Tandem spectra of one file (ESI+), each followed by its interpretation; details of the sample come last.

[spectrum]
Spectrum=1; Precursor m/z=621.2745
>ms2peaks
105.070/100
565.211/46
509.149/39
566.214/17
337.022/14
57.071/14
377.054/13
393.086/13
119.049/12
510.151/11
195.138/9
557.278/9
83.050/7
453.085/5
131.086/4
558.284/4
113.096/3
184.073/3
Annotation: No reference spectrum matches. No formula scored well. Low-mass fragments fit 105.070 C8H9+, 83.050 C5H7O+. It comes off at 582 s. Collision energy 30.

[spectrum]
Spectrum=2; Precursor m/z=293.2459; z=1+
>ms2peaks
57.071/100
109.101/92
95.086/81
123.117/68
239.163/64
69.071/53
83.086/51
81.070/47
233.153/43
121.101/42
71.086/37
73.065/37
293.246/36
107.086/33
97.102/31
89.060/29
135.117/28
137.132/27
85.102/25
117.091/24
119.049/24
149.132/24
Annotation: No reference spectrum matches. No formula scored well. Low-mass fragments fit 149.132 C11H17+, 137.132 C10H17+, 135.117 C10H15+, 121.101 C9H13+, 117.091 C6H13O2+, 109.101 C8H13+, 107.086 C8H11+, 97.102 C7H13+, 89.060 C4H9O2+, 85.102 C6H13+, 83.086 C6H11+, 81.070 C6H9+, 73.065 C4H9O+, 71.086 C5H11+, 69.071 C5H9+. It comes off at 582 s. Collision energy 30.

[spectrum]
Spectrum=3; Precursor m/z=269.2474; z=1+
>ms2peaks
88.040/100
57.071/72 (C4H9+)
69.071/69 (C5H9+)
109.101/62 (C8H13+)
83.086/59 (C6H11+)
95.086/50 (C7H11+)
97.102/46 (C7H13+)
159.020/42
149.132/40
123.117/38
71.086/37 (C5H11+)
81.070/34 (C6H9+)
135.117/32 (C10H15+)
111.117/31 (C8H15+)
121.101/30 (C9H13+)
219.210/27 (C16H27+ (CH6O2 lost))
137.132/24 (C10H17+)
107.086/22 (C8H11+)
85.102/20 (C6H13+)
163.148/19
85.065/17 (C5H9O+)
125.096/16 (C8H13O+)
Annotation: C17H33O2+; most likely C17H32O2 as [M+H]+. No structure assigned. Confidence 0.82. It comes off at 583 s. Collision energy 30.
Possible structures for C17H32O2 [M+H]+ (probability): CC(O)CC1C(C)(O)CCC2C(C)(C)CCCC21C 0.16; something else 0.84

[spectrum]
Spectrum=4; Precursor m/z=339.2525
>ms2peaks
195.138/100 (C12H19O2+)
109.101/17 (C8H13+)
196.141/17
69.071/14 (C5H9+)
57.071/13 (C4H9+)
95.086/12 (C7H11+)
151.148/11 (C11H19+)
83.086/10 (C6H11+)
255.158/9
149.132/8 (C11H17+)
123.117/8
119.049/8 (C8H7O+)
139.075/6 (C8H11O2+)
137.096/6 (C9H13O+)
193.158/6 (C13H21O+)
81.070/6 (C6H9+)
97.102/6 (C7H13+)
157.101/5 (C12H13+)
85.102/5 (C6H13+)
71.086/4 (C5H11+)
137.132/4 (C10H17+)
285.125/4
Annotation: C20H35O4+; most likely C20H34O4 as [M+H]+. No structure assigned. Confidence 0.75. The spectrum may be mixed. It comes off at 583 s. Collision energy 30.

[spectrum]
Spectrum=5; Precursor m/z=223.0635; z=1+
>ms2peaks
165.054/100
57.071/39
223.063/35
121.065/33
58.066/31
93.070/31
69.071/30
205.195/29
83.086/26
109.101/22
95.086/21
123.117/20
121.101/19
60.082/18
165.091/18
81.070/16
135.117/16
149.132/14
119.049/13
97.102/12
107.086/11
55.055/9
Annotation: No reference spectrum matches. No formula scored well. Low-mass fragments fit 121.065 C8H9O+, 107.086 C8H11+, 97.102 C7H13+, 95.086 C7H11+, 93.070 C7H9+, 83.086 C6H11+, 81.070 C6H9+, 69.071 C5H9+. It comes off at 583 s. Collision energy 30.

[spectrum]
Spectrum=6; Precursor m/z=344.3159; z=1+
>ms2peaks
342.336/100
57.071/80 (C4H9+)
325.142/72
69.071/46 (C5H9+)
109.101/45 (C8H13+)
95.086/42 (C7H11+)
81.070/37 (C6H9+)
62.061/37 (C2H8NO+)
271.168/36
88.076/33 (C4H10NO+)
97.102/32 (C7H13+)
89.060/21
119.049/19
123.117/19
83.086/18 (C6H11+)
85.065/14 (C5H9O+)
119.086/14 (C9H11+)
121.101/13 (C9H13+)
149.132/12 (C11H17+)
111.117/12 (C8H15+)
301.216/12
133.086/12
Annotation: Ion formula probably C20H42NO3+. Confidence 0.61. It comes off at 585 s. Collision energy 30.

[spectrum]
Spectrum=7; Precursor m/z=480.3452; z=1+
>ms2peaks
104.107/100 (C5H14NO+)
480.344/36 (C24H51NO6P+ precursor)
86.097/32 (C5H12N+)
184.073/30 (C5H15NO4P+)
339.289/18
181.026/16 (C5H10O5P+)
240.099/14 (C8H19NO5P+)
125.000/11 (C2H6O4P+)
57.071/10 (C4H9+)
109.101/10 (C8H13+)
89.060/9
95.086/9 (C7H11+)
123.117/7
69.071/7 (C5H9+)
83.086/6 (C6H11+)
340.292/6
195.138/6 (C12H19O2+)
60.082/3
Annotation: C24H51NO6P+; most likely C24H50NO6P as [M+H]+. No structure assigned. Class: Glycerophospholipids. Confidence 0.93. It comes off at 585 s. Collision energy 30.

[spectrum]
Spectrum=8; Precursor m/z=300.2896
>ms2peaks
62.061/100 (C2H8NO+)
95.086/43 (C7H11+)
97.102/36 (C7H13+)
81.070/33 (C6H9+)
83.086/31 (C6H11+)
57.071/30 (C4H9+)
69.071/27 (C5H9+)
109.101/26 (C8H13+)
111.117/18 (C8H15+)
71.086/15 (C5H11+)
123.117/15
245.226/12
283.263/12 (C18H35O2+ (NH3 lost))
85.102/12 (C6H13+)
67.055/11 (C5H7+)
121.101/9 (C9H13+)
133.101/8 (C10H13+)
137.132/7 (C10H17+)
55.055/7 (C4H7+)
243.174/7
161.132/7 (C12H17+)
147.117/6 (C11H15+)
Annotation: [M+H]+ of C18H37NO2; probably Palmitoylethanolamide, CCCCCCCCCCCCCCCC(=O)NCCO or a near isomer. Class: Organonitrogen compounds. Confidence 0.75. The spectrum may be mixed. It comes off at 586 s. Collision energy 30.
Possible structures for C18H37NO2 [M+H]+ (probability): Palmitoylethanolamide, CCCCCCCCCCCCCCCC(=O)NCCO 0.75; something else 0.25

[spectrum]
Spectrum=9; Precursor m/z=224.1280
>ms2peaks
224.128/100 (C12H18NO3+ precursor)
165.054/48 (C9H9O3+ (C3H9N lost))
58.066/16 (C3H8N+)
93.070/16 (C7H9+)
121.065/15 (C8H9O+)
69.071/14 (C5H9+)
109.101/13 (C8H13+)
57.071/12 (C4H9+)
83.086/11 (C6H11+)
95.086/11 (C7H11+)
149.132/8 (C11H17+ (CHNO3 lost))
97.102/8 (C7H13+)
60.082/7 (C3H10N+)
81.070/7 (C6H9+)
205.195/7
123.117/6
166.058/6
135.117/5 (C10H15+ (C2H3NO3 lost))
79.055/5 (C6H7+)
121.101/5 (C9H13+)
123.081/4 (C8H11O+)
111.117/4 (C8H15+)
Annotation: Ion formula probably C12H18NO3+. Confidence 0.68. It comes off at 586 s. Collision energy 30.

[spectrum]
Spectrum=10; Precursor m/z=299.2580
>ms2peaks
62.061/100
95.086/42 (C7H11+)
83.086/42 (C6H11+)
69.071/39 (C5H9+)
97.102/38 (C7H13+)
109.101/37 (C8H13+)
57.071/36 (C4H9+)
81.070/32 (C6H9+)
123.117/22
71.086/21 (C5H11+)
111.117/20 (C8H15+)
245.226/15
85.102/13 (C6H13+)
137.132/12 (C10H17+)
283.262/11
67.055/10 (C5H7+)
133.101/9 (C10H13+)
121.101/9 (C9H13+)
56.050/9
55.055/7 (C4H7+)
284.029/7
149.132/7 (C11H17+)
Annotation: C18H35O3+; most likely C18H34O3 as [M+H]+. No structure assigned. Class: Fatty Acyls. Confidence 0.81. It comes off at 586 s. Collision energy 30.
Possible structures for C18H34O3 [M+H]+ (probability): 9-Oxooctadecanoic acid, CCCCCCCCCC(=O)CCCCCCCC(=O)O 0.46; 10-Oxooctadecanoic acid, CCCCCCCCC(=O)CCCCCCCCC(=O)O 0.05; FA 18:1+1O, CCCCCCCCC1OC1CCCCCCCC(=O)O 0.04; something else 0.45

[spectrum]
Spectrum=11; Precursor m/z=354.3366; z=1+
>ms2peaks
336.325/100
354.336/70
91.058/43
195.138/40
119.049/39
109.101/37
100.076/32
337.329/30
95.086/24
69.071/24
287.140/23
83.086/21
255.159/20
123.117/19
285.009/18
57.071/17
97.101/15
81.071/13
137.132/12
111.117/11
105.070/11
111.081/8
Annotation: Ion formula probably C22H44NO2+. It comes off at 586 s. Collision energy 30.

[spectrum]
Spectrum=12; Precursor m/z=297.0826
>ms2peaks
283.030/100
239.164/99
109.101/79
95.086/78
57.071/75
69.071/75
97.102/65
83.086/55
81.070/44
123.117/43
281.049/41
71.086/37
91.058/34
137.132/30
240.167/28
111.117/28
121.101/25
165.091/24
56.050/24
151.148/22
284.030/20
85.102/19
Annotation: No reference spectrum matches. No formula scored well. Low-mass fragments fit 95.086 C7H11+, 85.102 C6H13+, 83.086 C6H11+, 81.070 C6H9+, 71.086 C5H11+, 69.071 C5H9+. It comes off at 587 s. Collision energy 30.

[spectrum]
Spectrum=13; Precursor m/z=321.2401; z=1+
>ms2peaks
321.240/100 (C18H34NaO3+ precursor)
119.086/30 (C9H11+)
109.101/30 (C8H13+)
123.117/21
95.086/18 (C7H11+)
69.071/18 (C5H9+)
57.071/17 (C4H9+)
83.086/16 (C6H11+)
299.061/16
121.101/15 (C9H13+)
119.049/13
123.080/11 (C8H11O+)
107.086/11 (C8H11+)
137.096/10 (C9H13O+)
111.117/9 (C8H15+)
81.070/9 (C6H9+)
163.148/5 (C12H19+)
97.102/5 (C7H13+)
99.081/5 (C6H11O+)
125.096/5 (C8H13O+)
137.132/5 (C10H17+)
161.132/4 (C12H17+)
Annotation: C18H34NaO3+; most likely C18H34O3 as [M+Na]+. No structure assigned. Confidence 0.74. It comes off at 588 s. Collision energy 30.
Possible structures for C18H34O3 [M+Na]+ (probability): FA 18:1+1O, CCCCCCCCC1OC1CCCCCCCC(=O)O 0.09; 12-Oxooctadecanoic acid, CCCCCCC(=O)CCCCCCCCCCC(=O)O 0.04; something else 0.87

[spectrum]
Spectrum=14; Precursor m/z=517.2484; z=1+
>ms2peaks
377.091/100 (C20H19NaO4P+)
461.184/73
517.247/52 (C30H39NaO4P+ precursor)
321.028/38 (C16H11NaO4P+)
85.102/37 (C6H13+)
117.010/27
57.071/24 (C4H9+)
433.153/20 (C24H27NaO4P+ (C6H12 lost))
378.094/17
119.049/17 (C8H7O+)
462.188/16
329.092/15 (C16H19NaO4P+)
83.050/13 (C5H7O+)
449.147/10
347.080/9 (C19H17NaO3P+)
105.070/8 (C8H9+)
109.101/8 (C8H13+)
322.032/5
147.020/5
165.031/4
405.120/4
135.117/3
Annotation: Ion formula probably C30H39NaO4P+. Confidence 0.70. It comes off at 588 s. Collision energy 30.
Possible structures for C30H39O4P [M+Na]+ (probability): tris(4-tert-butylphenyl) phosphate, CC(C)(C)c1ccc(OP(=O)(Oc2ccc(C(C)(C)C)cc2)Oc2ccc(C(C)(C)C)cc2)cc1 0.38; Tris(tert-butylphenyl) phosphate, CC(C)(C)c1ccccc1OP(=O)(Oc1ccccc1C(C)(C)C)Oc1ccccc1C(C)(C)C 0.06; something else 0.56

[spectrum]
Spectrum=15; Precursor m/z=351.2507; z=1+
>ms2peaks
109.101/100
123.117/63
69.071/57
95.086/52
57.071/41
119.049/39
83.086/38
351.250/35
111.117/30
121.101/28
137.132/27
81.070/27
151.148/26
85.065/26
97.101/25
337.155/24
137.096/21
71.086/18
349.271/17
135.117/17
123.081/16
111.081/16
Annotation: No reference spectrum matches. Tentative formulas, best first: C19H36NaO4+ 0.28. Low-mass fragments fit 151.148 C11H19+, 137.132 C10H17+, 137.096 C9H13O+, 135.117 C10H15+, 123.081 C8H11O+, 121.101 C9H13+, 111.117 C8H15+, 111.081 C7H11O+, 109.101 C8H13+, 97.101 C7H13+, 95.086 C7H11+, 85.065 C5H9O+, 83.086 C6H11+, 81.070 C6H9+, 71.086 C5H11+, 69.071 C5H9+. It comes off at 589 s. Collision energy 30.

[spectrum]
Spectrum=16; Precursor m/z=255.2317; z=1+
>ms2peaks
195.138/100
57.071/87 (C4H9+)
83.086/77 (C6H11+)
69.071/68 (C5H9+)
95.086/59 (C7H11+)
71.086/58 (C5H11+)
109.101/58 (C8H13+)
97.101/48 (C7H13+)
81.070/40 (C6H9+)
85.102/38 (C6H13+)
123.117/34
149.132/31
111.117/30 (C8H15+)
135.117/25 (C10H15+)
137.132/24 (C10H17+)
121.101/23 (C9H13+)
111.081/22 (C7H11O+)
107.086/20 (C8H11+)
163.148/19
151.148/17 (C11H19+)
55.055/17 (C4H7+)
196.141/16
Annotation: The ion is C16H31O2+. Class: Fatty Acyls. Confidence 1.00. It comes off at 589 s. Collision energy 30.

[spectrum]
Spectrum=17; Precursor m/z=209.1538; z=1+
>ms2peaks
209.153/100 (C13H21O2+ precursor)
141.000/18
95.050/9 (C6H7O+)
57.071/7 (C4H9+)
121.101/5 (C9H13+ (C4H8O2 lost))
95.086/4 (C7H11+)
109.101/4 (C8H13+)
69.071/3 (C5H9+)
153.091/3 (C9H13O2+ (C4H8 lost))
135.117/3 (C10H15+ (C3H6O2 lost))
111.081/3 (C7H11O+ (C6H10O lost))
109.065/2 (C7H9O+)
105.045/2
193.122/2 (C12H17O2+ (CH4 lost))
123.117/2
81.070/2 (C6H9+)
123.080/2 (C8H11O+ (C5H10O lost))
151.112/2 (C10H15O+ (C3H6O lost))
135.080/2 (C9H11O+ (C4H10O lost))
149.132/2 (C11H17+ (C2H4O2 lost))
83.086/2 (C6H11+)
149.096/2 (C10H13O+ (C3H8O lost))
Annotation: C13H21O2+; most likely C13H20O2 as [M+H]+. No structure assigned. Confidence 0.85. It comes off at 589 s. Collision energy 30.

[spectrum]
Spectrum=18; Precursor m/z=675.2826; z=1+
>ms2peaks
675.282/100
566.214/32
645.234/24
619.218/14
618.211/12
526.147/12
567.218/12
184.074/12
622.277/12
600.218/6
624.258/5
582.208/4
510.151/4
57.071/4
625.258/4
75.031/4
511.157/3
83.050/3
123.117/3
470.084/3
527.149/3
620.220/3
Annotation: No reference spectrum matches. No formula scored well. Low-mass fragments fit 83.050 C5H7O+. It comes off at 589 s. Collision energy 30.

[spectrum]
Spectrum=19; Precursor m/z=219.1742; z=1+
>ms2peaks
219.174/100 (C15H23O+ precursor)
141.000/6
203.143/6 (C14H19O+ (CH4 lost))
57.071/5 (C4H9+)
119.049/5 (C8H7O+)
121.101/5 (C9H13+ (C6H10O lost))
149.132/4 (C11H17+ (C4H6O lost))
95.050/4 (C6H7O+)
135.117/4 (C10H15+ (C5H8O lost))
95.086/3 (C7H11+)
163.148/3 (C12H19+ (C3H4O lost))
107.086/3 (C8H11+)
81.070/3 (C6H9+)
109.101/2 (C8H13+)
143.999/2
142.996/2
217.122/2
93.070/2 (C7H9+)
161.026/2
123.117/2
161.132/2 (C12H17+ (C3H6O lost))
83.086/2 (C6H11+)
Annotation: The ion is C15H23O+. Confidence 1.00. It comes off at 591 s. Collision energy 30.

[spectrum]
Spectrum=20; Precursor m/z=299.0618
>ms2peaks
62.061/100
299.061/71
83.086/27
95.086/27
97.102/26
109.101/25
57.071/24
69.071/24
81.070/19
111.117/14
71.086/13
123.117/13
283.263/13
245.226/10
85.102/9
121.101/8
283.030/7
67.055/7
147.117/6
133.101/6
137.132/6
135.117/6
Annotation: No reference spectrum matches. No formula scored well. Low-mass fragments fit 97.102 C7H13+, 95.086 C7H11+, 85.102 C6H13+, 83.086 C6H11+, 81.070 C6H9+, 71.086 C5H11+, 69.071 C5H9+, 67.055 C5H7+. The spectrum may be mixed. It comes off at 592 s. Collision energy 30.

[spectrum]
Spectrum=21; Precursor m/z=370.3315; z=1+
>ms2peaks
370.331/100 (C22H44NO3+ precursor)
91.058/77
116.071/70 (C5H10NO2+)
285.009/29
102.055/27 (C4H8NO2+)
119.049/22 (C8H7O+)
352.320/17 (C22H42NO2+ (H2O lost))
73.029/15 (C3H5O2+)
105.070/14 (C8H9+)
57.071/12 (C4H9+)
83.086/11 (C6H11+)
205.122/10
69.071/10 (C5H9+)
73.047/10
97.102/8 (C7H13+)
123.117/8
303.020/8
334.309/8
81.070/7 (C6H9+)
86.061/7 (C4H8NO+)
355.069/6
89.060/6
Annotation: The ion is C22H44NO3+. Confidence 0.95. It comes off at 592 s. Collision energy 30.

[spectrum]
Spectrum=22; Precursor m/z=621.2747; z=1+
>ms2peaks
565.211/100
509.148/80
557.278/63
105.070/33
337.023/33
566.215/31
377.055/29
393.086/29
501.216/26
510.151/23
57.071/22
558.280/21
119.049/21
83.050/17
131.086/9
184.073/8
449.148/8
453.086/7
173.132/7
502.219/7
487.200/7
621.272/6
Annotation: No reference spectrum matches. No formula scored well. Low-mass fragments fit 173.132 C13H17+, 131.086 C10H11+, 105.070 C8H9+, 83.050 C5H7O+. It comes off at 593 s. Collision energy 30.

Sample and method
Organism or sample type: Cricetulus griseus
Instrument: Thermo Q Exactive Orbitrap
Material: Golgi membrane from CHO cells
Extract: acidified chloroform/methanol (1:2)
Sample metadata: Golgi membrane sample; chromatography: Reversed phase; ACQUITY BEH C8 column (2.1 × 100 mm, 1.7 µm)
Title: Analysis of short chain phosphatidylcholine (PC) on the Golgi membrane
